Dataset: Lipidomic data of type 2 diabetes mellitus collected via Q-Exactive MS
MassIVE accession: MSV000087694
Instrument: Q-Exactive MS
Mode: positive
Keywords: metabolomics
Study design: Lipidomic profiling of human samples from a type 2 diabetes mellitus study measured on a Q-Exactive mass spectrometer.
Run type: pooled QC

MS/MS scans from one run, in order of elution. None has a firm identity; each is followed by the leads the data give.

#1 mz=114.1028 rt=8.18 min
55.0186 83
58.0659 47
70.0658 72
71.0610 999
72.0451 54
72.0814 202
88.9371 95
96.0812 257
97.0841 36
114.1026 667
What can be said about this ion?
C5H12N3+; most likely C5H11N3 as [M+H]+. No structure assigned. Estimated probability 0.73.
Assigned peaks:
58.0659: C3H8N+ loss of C2H4N2
70.0658: C4H8N+ loss of CH4N2
71.0610: C3H7N2+ loss of C2H5N
72.0814: C4H10N+ loss of CH2N2
114.1026: C5H12N3+ precursor

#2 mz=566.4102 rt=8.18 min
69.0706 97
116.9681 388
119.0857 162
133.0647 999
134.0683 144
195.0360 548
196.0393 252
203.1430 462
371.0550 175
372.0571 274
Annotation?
By mass alone: 133.0647 C9H9O+, 119.0857 C9H11+.

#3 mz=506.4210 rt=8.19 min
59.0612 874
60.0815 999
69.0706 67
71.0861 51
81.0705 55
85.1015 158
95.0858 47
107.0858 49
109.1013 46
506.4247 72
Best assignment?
By mass alone: 85.1015 C6H13+, 81.0705 C6H9+, 71.0861 C5H11+, 69.0706 C5H9+.

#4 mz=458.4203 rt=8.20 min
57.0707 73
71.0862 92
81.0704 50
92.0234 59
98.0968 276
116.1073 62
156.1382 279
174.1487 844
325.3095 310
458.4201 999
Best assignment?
C27H56NO4+; most likely C27H55NO4 as [M+H]+. No structure assigned. Estimated probability 0.90.
Chance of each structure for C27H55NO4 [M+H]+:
CCCCCCCCCCCCCCCCCC(=O)OC(C)CN(CC(C)O)CC(C)O (in silico) (10%)
none of these (90%)
Assigned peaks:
57.0707: C4H9+
71.0862: C5H11+
81.0704: C6H9+
98.0968: C6H12N+
116.1073: C6H14NO+
156.1382: C9H18NO+
174.1487: C9H20NO2+
458.4201: C27H56NO4+ precursor

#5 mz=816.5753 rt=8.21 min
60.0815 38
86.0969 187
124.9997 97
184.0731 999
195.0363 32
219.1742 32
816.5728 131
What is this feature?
Ion formula probably C44H83NO10P+. Class: Glycerophospholipids. Estimated probability 0.81.
Assigned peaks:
86.0969: C5H12N+
124.9997: C2H6O4P+
184.0731: C5H15NO4P+
816.5728: C44H83NO10P+ precursor

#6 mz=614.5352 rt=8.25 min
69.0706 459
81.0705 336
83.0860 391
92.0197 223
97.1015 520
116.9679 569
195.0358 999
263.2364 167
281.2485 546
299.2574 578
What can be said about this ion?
Ion formula probably C36H72NO6+. Estimated probability 0.68.
Assigned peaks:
69.0706: C5H9+
81.0705: C6H9+
83.0860: C6H11+
97.1015: C7H13+
281.2485: C18H33O2+

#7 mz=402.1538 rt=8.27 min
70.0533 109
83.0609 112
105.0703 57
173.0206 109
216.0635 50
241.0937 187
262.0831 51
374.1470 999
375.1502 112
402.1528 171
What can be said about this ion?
By mass alone: 105.0703 C8H9+, 83.0609 C4H7N2+.

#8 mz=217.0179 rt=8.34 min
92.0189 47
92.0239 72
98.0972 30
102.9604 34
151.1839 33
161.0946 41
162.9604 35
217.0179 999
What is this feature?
Reads as inorganic or metal-containing ion. A better scan would help confirm this. Estimated probability 0.78.

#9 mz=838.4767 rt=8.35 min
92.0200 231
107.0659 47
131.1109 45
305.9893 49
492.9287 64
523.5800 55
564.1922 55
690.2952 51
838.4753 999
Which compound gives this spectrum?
Ion formula probably C48H69KN3O7+. Another ion of the same compound would help confirm this.

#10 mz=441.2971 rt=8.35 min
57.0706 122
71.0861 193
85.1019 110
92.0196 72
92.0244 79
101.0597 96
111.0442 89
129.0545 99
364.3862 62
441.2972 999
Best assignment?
Ion formula probably C26H42NaO4+. A better scan would help confirm this. Estimated probability 0.69.
Chance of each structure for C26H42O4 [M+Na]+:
Diisononyl phthalate, CC(C)CCCCCCOC(=O)c1ccccc1C(=O)OCCCCCCC(C)C (8%)
bis(2-ethylheptyl) benzene-1,2-dicarboxylate, CCCCCC(CC)COC(=O)c1ccccc1C(=O)OCC(CC)CCCCC (3%)
none of these (89%)
Assigned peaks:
57.0706: C4H9+
71.0861: C5H11+
85.1019: C6H13+
101.0597: C5H9O2+
111.0442: C6H7O2+
129.0545: C6H9O3+
441.2972: C26H42NaO4+ precursor

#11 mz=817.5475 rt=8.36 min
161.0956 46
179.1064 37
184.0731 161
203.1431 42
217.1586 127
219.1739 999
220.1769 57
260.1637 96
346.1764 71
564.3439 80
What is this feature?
C48H73N4O7+; most likely C48H69N3O7 as [M+NH4]+. No structure assigned. Class: Benzene and substituted derivatives. Estimated probability 0.77.
Chance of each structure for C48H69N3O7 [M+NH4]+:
CC(C)(C)c1cc(Cn2c(=O)n(Cc3cc(C(C)(C)C)c(O)c(C(C)(C)C)c3)c(=O)n(Cc3cc(C(C)(C)C)c(O)c(C(C)(C)CO)c3)c2=O)cc(C(C)(C)C)c1O (in silico) (6%)
CC(C)(C)c1cc(Cn2c(=O)n(Cc3cc(C(C)(C)C)c(O)c(C(C)(C)C)c3)c(=O)n(C(O)c3cc(C(C)(C)C)c(O)c(C(C)(C)C)c3)c2=O)cc(C(C)(C)C)c1O (in silico) (6%)
none of these (88%)
Assigned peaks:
161.0956: C11H13O+
203.1431: C14H19O+
217.1586: C15H21O+
346.1764: C18H24N3O4+
564.3439: C33H46N3O5+

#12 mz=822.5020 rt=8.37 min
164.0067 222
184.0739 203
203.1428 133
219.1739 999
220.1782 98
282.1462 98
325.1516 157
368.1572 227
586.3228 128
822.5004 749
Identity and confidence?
C48H69N3NaO7+; most likely C48H69N3O7 as [M+Na]+. No structure assigned. Another ion of the same compound would help confirm this. Estimated probability 0.72.
Assigned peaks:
164.0067: C4H3N3NaO3+
184.0739: C10H11NNaO+
203.1428: C14H19O+
822.5004: C48H69N3NaO7+ precursor

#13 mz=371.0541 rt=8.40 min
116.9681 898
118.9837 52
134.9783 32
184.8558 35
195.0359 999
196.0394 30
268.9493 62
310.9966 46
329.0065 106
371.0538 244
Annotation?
Reads as metal adduct ion. Estimated probability 0.78.

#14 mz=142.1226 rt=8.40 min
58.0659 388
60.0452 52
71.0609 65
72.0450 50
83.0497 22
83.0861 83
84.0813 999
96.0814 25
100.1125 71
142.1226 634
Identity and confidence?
C8H16NO+; most likely C8H15NO as [M+H]+. No structure assigned. Estimated probability 0.72.
Assigned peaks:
58.0659: C3H8N+ loss of C5H8O
60.0452: C2H6NO+ loss of C6H10
72.0450: C3H6NO+ loss of C5H10
83.0861: C6H11+ loss of C2H5NO
84.0813: C5H10N+ loss of C3H6O
100.1125: C6H14N+ loss of C2H2O
142.1226: C8H16NO+ precursor

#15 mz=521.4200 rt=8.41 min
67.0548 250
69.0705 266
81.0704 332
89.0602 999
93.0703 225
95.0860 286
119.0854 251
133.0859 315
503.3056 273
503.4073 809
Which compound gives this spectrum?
Ion formula probably C32H57O5+. The call may need more than this one scan. Estimated probability 0.52.
Assigned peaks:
67.0548: C5H7+
69.0705: C5H9+
81.0704: C6H9+
93.0703: C7H9+
95.0860: C7H11+
119.0854: C9H11+
